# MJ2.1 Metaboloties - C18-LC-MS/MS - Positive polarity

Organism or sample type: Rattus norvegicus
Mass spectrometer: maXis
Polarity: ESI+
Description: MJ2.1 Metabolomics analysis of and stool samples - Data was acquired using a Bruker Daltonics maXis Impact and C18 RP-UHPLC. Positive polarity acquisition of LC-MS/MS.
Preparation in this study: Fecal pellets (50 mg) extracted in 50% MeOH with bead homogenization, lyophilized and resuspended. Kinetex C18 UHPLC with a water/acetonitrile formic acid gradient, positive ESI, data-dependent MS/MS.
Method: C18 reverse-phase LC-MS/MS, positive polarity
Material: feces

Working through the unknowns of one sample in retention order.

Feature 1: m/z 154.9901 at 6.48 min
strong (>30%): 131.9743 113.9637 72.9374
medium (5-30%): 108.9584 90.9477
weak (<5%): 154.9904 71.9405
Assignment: Reads as inorganic or metal-containing ion. (p = 0.80)

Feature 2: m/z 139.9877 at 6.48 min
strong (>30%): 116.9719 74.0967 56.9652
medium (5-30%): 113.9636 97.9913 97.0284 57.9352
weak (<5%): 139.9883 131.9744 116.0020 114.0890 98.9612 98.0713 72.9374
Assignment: Reads as inorganic or metal-containing ion. (p = 0.80)

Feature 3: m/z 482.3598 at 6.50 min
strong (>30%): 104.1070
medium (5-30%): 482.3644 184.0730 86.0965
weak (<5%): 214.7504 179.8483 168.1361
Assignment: Probably LPC O-16:0, C24H52NO6P, as [M+H]+. (p = 0.83).
Peak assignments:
- 86.0965: C5H12N+
- 104.1070: C5H14NO+
- 184.0730: C5H15NO4P+
- 482.3644: C24H53NO6P+ (precursor)

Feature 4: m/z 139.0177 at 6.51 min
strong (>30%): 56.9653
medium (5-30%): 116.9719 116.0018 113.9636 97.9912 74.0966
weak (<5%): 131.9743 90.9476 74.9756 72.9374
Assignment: Reads as inorganic or metal-containing ion. (p = 0.80)

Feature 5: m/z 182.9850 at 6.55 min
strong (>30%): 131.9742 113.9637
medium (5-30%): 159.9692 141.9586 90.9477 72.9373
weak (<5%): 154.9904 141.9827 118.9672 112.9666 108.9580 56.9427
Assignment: Reads as inorganic or metal-containing ion. (p = 0.80)

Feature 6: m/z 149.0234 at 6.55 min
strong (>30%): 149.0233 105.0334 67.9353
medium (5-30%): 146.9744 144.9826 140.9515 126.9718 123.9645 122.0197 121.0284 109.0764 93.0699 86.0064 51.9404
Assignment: Ion formula C8H5O3+; adduct and structure open. A better scan would help confirm this.

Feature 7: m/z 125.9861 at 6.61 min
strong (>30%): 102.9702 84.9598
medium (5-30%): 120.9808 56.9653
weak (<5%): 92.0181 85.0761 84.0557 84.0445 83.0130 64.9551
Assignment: Likely calcium adduct ion: CaC3H4NO2+. (p = 0.65)

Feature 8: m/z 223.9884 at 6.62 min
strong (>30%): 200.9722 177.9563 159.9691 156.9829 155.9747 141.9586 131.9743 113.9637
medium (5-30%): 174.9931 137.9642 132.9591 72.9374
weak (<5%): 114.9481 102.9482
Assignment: Reads as inorganic or metal-containing ion. (p = 0.80)

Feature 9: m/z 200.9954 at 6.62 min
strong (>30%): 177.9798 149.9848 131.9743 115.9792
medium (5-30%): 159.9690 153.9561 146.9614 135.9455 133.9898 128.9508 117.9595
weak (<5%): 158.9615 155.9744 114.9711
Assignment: Reads as inorganic or metal-containing ion. (p = 0.80)

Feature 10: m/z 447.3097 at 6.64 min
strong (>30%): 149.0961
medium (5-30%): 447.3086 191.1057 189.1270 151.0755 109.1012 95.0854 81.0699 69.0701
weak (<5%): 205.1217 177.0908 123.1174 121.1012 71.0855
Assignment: Ion formula probably C27H43O5+. A better scan would help confirm this. (p = 0.90).
Peak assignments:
- 69.0701: C5H9+
- 71.0855: C5H11+
- 81.0699: C6H9+
- 95.0854: C7H11+
- 109.1012: C8H13+
- 121.1012: C9H13+
- 123.1174: C9H15+
- 149.0961: C10H13O+
- 151.0755: C9H11O2+
- 177.0908: C11H13O2+
- 189.1270: C13H17O+
- 191.1057: C12H15O2+
- 205.1217: C13H17O2+
- 447.3086: C27H43O5+ (precursor)

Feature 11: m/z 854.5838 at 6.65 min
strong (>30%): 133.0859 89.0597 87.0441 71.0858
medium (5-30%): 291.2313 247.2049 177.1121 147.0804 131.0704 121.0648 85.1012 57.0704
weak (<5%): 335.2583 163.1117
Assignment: Tentatively CCCCCCCCCc1ccc(OCCOCCOCCOCCOCCOCCOCCOCCOCCOCCOCCOCCOCCOCCO)cc1 or a related isomer (C43H80O15, [M+NH4]+). Class: Phenol ethers. (p = 0.52).
Peak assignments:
- 57.0704: C4H9+
- 71.0858: C5H11+
- 85.1012: C6H13+
- 87.0441: C4H7O2+
- 89.0597: C4H9O2+
- 121.0648: C8H9O+
- 131.0704: C6H11O3+
- 133.0859: C6H13O3+
- 147.0804: C10H11O+
- 177.1121: C8H17O4+
- 247.2049: C17H27O+
- 291.2313: C19H31O2+
Ranked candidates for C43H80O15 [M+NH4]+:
- 0.33 CCCCCCCCCc1ccc(OCCOCCOCCOCCOCCOCCOCCOCCOCCOCCOCCOCCOCCOCCO)cc1
- 0.06 CCC(C)CCC(CC)c1ccc(OCCOCCOCCOCCOCCOCCOCCOCCOCCOCCOCCOCCOCCOCCO)cc1
- 0.04 CCCCCCC(C)(C)c1ccc(OCCOCCOCCOCCOCCOCCOCCOCCOCCOCCOCCOCCOCCOCCO)cc1
- 0.57 not listed

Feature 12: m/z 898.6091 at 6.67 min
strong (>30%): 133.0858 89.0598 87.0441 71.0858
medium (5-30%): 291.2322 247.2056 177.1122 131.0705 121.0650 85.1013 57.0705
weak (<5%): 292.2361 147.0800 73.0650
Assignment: Tentatively CCCCCCCCCc1ccc(OCCOCCOCCOCCOCCOCCOCCOCCOCCOCCOCCOCCOCCOCCOCCO)cc1 or a related isomer (C45H84O16, [M+NH4]+). Class: Phenol ethers. (p = 0.53).
Peak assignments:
- 57.0705: C4H9+
- 71.0858: C5H11+
- 85.1013: C6H13+
- 87.0441: C4H7O2+
- 89.0598: C4H9O2+
- 121.0650: C8H9O+
- 131.0705: C6H11O3+
- 133.0858: C6H13O3+
- 147.0800: C10H11O+
- 177.1122: C8H17O4+
- 247.2056: C17H27O+
- 291.2322: C19H31O2+
Ranked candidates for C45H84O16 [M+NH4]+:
- 0.38 CCCCCCCCCc1ccc(OCCOCCOCCOCCOCCOCCOCCOCCOCCOCCOCCOCCOCCOCCOCCO)cc1
- 0.06 CCCCCCCCCc1ccccc1OCCOCCOCCOCCOCCOCCOCCOCCOCCOCCOCCOCCOCCOCCOCCO
- 0.04 CCC(C)CCC(CC)c1ccc(OCCOCCOCCOCCOCCOCCOCCOCCOCCOCCOCCOCCOCCOCCOCCO)cc1
- 0.04 CCCCCCC(C)(C)c1ccc(OCCOCCOCCOCCOCCOCCOCCOCCOCCOCCOCCOCCOCCOCCOCCO)cc1
- 0.03 CCCCCC(C)(CC)c1ccc(OCCOCCOCCOCCOCCOCCOCCOCCOCCOCCOCCOCCOCCOCCOCCO)cc1
- 0.45 not listed

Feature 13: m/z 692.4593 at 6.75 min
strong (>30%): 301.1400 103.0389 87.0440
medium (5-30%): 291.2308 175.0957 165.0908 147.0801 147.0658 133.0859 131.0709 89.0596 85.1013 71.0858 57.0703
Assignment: Tentatively CCCCCCCCCc1ccc(OCCOCCOCCOCCOCCOCCOCCOCCOCCOCC(=O)O)cc1 or a related isomer (C35H62O12, [M+NH4]+). (p = 0.52).
Peak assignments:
- 57.0703: C4H9+
- 71.0858: C5H11+
- 85.1013: C6H13+
- 87.0440: C4H7O2+
- 89.0596: C4H9O2+
- 103.0389: C4H7O3+
- 131.0709: C6H11O3+
- 133.0859: C6H13O3+
- 147.0658: C6H11O4+
- 147.0801: C10H11O+
- 165.0908: C10H13O2+
- 175.0957: C8H15O4+
- 291.2308: C19H31O2+
Ranked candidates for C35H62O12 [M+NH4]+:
- 0.42 CCCCCCCCCc1ccc(OCCOCCOCCOCCOCCOCCOCCOCCOCCOCC(=O)O)cc1
- 0.06 CCC(C)CCC(CC)c1ccc(OCCOCCOCCOCCOCCOCCOCCOCCOCCOCC(=O)O)cc1
- 0.52 not listed

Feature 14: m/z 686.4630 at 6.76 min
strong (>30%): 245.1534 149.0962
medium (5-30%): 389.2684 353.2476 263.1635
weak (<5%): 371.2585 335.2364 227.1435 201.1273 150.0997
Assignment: Ion formula probably C40H64NO8+. (p = 0.71).
Peak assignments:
- 149.0962: C10H13O+
- 227.1435: C16H19O+
- 245.1534: C16H21O2+
- 263.1635: C16H23O3+
- 335.2364: C24H31O+
- 353.2476: C24H33O2+
- 371.2585: C24H35O3+
- 389.2684: C24H37O4+

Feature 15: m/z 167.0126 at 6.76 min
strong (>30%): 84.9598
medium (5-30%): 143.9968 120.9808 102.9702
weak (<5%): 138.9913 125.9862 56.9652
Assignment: Reads as inorganic or metal-containing ion. (p = 0.80)
